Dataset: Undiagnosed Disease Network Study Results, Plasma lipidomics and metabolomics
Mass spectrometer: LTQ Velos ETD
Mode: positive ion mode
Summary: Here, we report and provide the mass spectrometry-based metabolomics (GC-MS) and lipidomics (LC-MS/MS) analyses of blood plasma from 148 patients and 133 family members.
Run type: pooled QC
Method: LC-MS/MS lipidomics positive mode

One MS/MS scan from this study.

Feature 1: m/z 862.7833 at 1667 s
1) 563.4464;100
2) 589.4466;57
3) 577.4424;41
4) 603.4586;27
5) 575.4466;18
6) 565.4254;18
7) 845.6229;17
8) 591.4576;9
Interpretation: Composition C54H104NO6+; not identified further. A better scan would help confirm this. Some main peaks are unassigned, so the spectrum may be mixed.
